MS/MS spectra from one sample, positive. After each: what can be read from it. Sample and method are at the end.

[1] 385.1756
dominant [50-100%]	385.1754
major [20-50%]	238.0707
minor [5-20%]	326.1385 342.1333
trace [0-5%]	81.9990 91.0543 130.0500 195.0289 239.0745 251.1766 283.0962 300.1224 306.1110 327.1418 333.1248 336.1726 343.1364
Tentative composition C21H25N2O5+. Estimated probability 0.51. RT = 194 s.
Annotated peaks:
- 385.1754 C21H25N2O5+ precursor
- 342.1333 C19H20NO5+ (loss of C2H5N)
- 326.1385 C19H20NO4+ (loss of C2H5NO)
- 283.0962 C17H15O4+
- 238.0707 C11H12NO5+
- 195.0289 C9H7O5+
- 130.0500 C5H8NO3+
- 91.0543 C7H7+

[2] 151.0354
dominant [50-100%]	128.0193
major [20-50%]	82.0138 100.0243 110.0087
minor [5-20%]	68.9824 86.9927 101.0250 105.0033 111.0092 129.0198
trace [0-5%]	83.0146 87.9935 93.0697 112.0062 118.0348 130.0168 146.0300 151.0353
Probably not a sample metabolite as such: magnesium adduct ion, MgC5H7N2O2+. Estimated probability 0.79. RT = 202 s

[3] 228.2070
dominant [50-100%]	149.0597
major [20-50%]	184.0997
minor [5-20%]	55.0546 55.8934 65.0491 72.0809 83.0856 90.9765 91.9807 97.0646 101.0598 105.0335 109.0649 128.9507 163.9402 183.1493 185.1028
Tentative composition C12H26N3O+. This scan alone may not settle the call. Some main peaks are unassigned, so the spectrum may be mixed. RT = 191 s

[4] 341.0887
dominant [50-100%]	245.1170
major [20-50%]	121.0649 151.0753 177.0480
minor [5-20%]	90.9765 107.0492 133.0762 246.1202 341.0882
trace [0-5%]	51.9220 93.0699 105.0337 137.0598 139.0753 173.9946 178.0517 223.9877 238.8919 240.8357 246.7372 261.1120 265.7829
Tentative composition C17H17N4S2+. This scan alone may not settle the call. Some main peaks are unassigned, so the spectrum may be mixed. RT = 208 s

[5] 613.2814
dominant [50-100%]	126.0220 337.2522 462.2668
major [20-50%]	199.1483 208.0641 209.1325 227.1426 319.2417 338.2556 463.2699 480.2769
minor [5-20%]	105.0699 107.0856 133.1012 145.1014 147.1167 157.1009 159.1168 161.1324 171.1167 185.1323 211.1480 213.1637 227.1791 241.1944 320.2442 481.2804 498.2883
Ion formula C26H49N2O10S2+; adduct and structure open. Class: Steroids and steroid derivatives. Estimated probability 0.99. RT = 207 s.
Annotated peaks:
- 241.1944 C18H25+
- 227.1791 C17H23+
- 227.1426 C16H19O+
- 213.1637 C16H21+
- 211.1480 C16H19+
- 208.0641 C7H14NO4S+
- 199.1483 C15H19+
- 185.1323 C14H17+
- 171.1167 C13H15+
- 161.1324 C12H17+
- 159.1168 C12H15+
- 157.1009 C12H13+
- 147.1167 C11H15+
- 145.1014 C11H13+
- 133.1012 C10H13+
- 126.0220 C2H8NO3S+
- 107.0856 C8H11+
- 105.0699 C8H9+

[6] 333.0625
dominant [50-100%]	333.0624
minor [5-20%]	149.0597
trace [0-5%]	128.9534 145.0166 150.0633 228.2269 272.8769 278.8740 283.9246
[M+Na]+ of C12H14N4O4S, probably Sulfadimethoxine, COc1cc(NS(=O)(=O)c2ccc(N)cc2)nc(OC)n1. Class: Benzene and substituted derivatives. This ion alone may not settle the call. Estimated probability 0.71. RT = 204 s.
Annotated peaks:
- 333.0624 C12H14N4NaO4S+ precursor
- 149.0597 C9H9O2+

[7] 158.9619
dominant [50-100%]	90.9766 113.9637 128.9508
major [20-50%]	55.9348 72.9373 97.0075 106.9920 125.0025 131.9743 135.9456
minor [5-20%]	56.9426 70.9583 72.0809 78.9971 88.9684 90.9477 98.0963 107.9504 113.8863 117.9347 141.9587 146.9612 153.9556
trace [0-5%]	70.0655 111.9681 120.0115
Likely inorganic or metal-containing ion. Estimated probability 0.80. RT = 201 s

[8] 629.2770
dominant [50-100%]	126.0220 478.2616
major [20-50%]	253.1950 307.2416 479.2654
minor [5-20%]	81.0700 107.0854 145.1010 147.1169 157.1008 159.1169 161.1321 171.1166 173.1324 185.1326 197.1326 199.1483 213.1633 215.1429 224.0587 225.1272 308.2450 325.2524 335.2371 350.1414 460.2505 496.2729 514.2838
Likely formula C26H45NO11S2 ([M+NH4]+, ion C26H49N2O11S2+). Class: Steroids and steroid derivatives. Estimated probability 0.86. RT = 195 s.
Annotated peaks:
- 325.2524 C23H33O+
- 253.1950 C19H25+
- 224.0587 C7H14NO5S+
- 215.1429 C15H19O+
- 213.1633 C16H21+
- 199.1483 C15H19+
- 197.1326 C15H17+
- 185.1326 C14H17+
- 173.1324 C13H17+
- 171.1166 C13H15+
- 161.1321 C12H17+
- 159.1169 C12H15+
- 157.1008 C12H13+
- 147.1169 C11H15+
- 145.1010 C11H13+
- 126.0220 C2H8NO3S+
- 107.0854 C8H11+
- 81.0700 C6H9+

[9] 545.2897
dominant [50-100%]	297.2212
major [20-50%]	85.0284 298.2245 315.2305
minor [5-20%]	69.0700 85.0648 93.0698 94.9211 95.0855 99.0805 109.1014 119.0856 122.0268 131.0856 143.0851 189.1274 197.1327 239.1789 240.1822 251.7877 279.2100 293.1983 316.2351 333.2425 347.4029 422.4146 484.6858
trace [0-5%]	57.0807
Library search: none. No confident formula. Small ions: 143.0851 C11H11+, 131.0856 C10H11+, 119.0856 C9H11+, 109.1014 C8H13+, 99.0805 C6H11O+, 95.0855 C7H11+, 93.0698 C7H9+, 85.0648 C5H9O+, 85.0284 C4H5O2+, 69.0700 C5H9+. RT = 208 s

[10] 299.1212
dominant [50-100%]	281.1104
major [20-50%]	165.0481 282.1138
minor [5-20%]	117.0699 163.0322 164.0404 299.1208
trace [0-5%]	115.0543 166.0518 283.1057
[M+H]+ of C17H18N2OS; best candidate, uncertain: Cc1ccc2nc(SCC(C)(O)c3ccccc3)[nH]c2c1. Class: Benzimidazoles. Estimated probability 0.63. RT = 197 s.
Annotated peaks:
- 299.1208 C17H19N2OS+ precursor
- 281.1104 C17H17N2S+ (loss of H2O)
- 165.0481 C8H9N2S+
- 163.0322 C8H7N2S+
- 117.0699 C9H9+
- 115.0543 C9H7+
Chance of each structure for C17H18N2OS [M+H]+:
- Cc1ccc2nc(SCC(C)(O)c3ccccc3)[nH]c2c1, p=63%
- none of these, p=37%

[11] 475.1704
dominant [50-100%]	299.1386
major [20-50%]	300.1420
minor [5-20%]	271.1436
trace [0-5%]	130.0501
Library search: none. Tentative formulas, best first: C23H27N2O9+ 0.84. The first would be C23H26N2O9 as [M+H]+. Assuming C23H27N2O9+: fragment formulas: 299.1386 C17H19N2O3+, 271.1436 C16H19N2O2+. Mass differences fit C6H8O6 to 299.1386. RT = 207 s

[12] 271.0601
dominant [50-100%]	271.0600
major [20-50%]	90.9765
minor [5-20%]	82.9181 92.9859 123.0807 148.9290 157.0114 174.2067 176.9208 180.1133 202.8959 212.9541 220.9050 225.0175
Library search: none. No confident formula. Mass differences fit C2H6O to 225.0175. RT = 200 s

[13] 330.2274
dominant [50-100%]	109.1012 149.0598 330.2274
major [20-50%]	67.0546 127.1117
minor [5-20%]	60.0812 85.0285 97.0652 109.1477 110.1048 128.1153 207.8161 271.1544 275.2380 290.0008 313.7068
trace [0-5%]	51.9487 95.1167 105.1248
Tentative composition C17H32NO5+. Estimated probability 0.76. RT = 189 s.
Annotated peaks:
- 330.2274 C17H32NO5+ precursor
- 271.1544 C14H23O5+ (loss of C3H9N)
- 149.0598 C9H9O2+
- 127.1117 C8H15O+
- 109.1012 C8H13+
- 97.0652 C6H9O+
- 85.0285 C4H5O2+
- 67.0546 C5H7+
- 60.0812 C3H10N+

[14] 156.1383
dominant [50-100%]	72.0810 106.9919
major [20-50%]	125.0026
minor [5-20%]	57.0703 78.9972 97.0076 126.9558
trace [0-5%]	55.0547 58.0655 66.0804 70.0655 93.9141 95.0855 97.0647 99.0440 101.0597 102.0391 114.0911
Likely formula C9H17NO ([M+H]+, ion C9H18NO+). Some main peaks are unassigned, so the spectrum may be mixed. RT = 191 s

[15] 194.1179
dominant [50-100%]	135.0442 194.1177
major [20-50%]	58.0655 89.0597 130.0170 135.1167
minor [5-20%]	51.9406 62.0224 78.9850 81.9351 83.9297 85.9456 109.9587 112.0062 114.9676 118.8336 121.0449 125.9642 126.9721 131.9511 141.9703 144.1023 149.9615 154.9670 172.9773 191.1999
Tentative composition C11H16NO2+. RT = 182 s

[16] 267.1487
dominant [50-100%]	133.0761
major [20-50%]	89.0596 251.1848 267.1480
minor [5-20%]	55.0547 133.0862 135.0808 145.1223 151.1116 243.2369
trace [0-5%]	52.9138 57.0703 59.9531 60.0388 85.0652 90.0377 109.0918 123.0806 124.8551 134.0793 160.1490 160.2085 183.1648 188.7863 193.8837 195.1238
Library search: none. Tentative formulas, best first: C9H23N4O3S+ 0.09. Small ions: 151.1116 C10H15O+, 145.1223 C8H17O2+, 135.0808 C9H11O+, 133.0862 C6H13O3+, 133.0761 C8H9N2+, 89.0596 C4H9O2+, 55.0547 C4H7+. RT = 190 s

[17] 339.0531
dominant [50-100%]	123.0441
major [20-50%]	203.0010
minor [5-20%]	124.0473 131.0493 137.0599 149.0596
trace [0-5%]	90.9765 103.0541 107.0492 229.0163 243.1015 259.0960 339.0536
Likely formula C15H14O7S ([M+H]+, ion C15H15O7S+). Estimated probability 0.75. RT = 197 s.
Annotated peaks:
- 339.0536 C15H15O7S+ precursor
- 243.1015 C15H15O3+ (loss of O4S)
- 203.0010 C7H7O5S+
- 149.0596 C9H9O2+
- 137.0599 C8H9O2+
- 131.0493 C9H7O+
- 123.0441 C7H7O2+
Chance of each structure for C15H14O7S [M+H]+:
- O=S(=O)(O)Oc1cc(C2CCc3ccc(O)cc3O2)ccc1O (in silico), p=5%
- O=S(=O)(O)Oc1cccc(C2Oc3cc(O)ccc3CC2O)c1, p=5%
- O=S(=O)(O)Oc1ccc2c(c1)OC(c1ccc(O)c(O)c1)CC2 (in silico), p=4%
- none of these, p=86%

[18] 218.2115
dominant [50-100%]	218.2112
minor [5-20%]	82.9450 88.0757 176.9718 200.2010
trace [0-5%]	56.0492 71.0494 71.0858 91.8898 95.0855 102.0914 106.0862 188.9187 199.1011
Ion formula C12H28NO2+; adduct and structure open. Class: Fatty Acyls. Estimated probability 1.00. RT = 184 s.
Annotated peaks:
- 218.2112 C12H28NO2+ precursor
- 200.2010 C12H26NO+ (loss of H2O)
- 95.0855 C7H11+
- 71.0858 C5H11+
- 71.0494 C4H7O+

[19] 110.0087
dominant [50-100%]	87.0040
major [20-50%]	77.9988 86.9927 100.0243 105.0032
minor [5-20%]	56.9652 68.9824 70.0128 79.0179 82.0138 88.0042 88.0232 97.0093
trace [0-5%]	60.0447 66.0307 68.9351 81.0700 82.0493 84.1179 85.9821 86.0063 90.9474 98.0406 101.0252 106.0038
Probably not a sample metabolite as such: magnesium adduct ion, MgC3H4NO2+. Estimated probability 0.94. RT = 197 s

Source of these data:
Source: Mus sp.
Mass spectrometer: Q Exactive
Preparation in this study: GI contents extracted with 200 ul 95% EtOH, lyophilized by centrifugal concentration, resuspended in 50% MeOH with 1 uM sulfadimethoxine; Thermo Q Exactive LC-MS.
Material: large intestine lumen contents
Title: Mice GI lumen contents
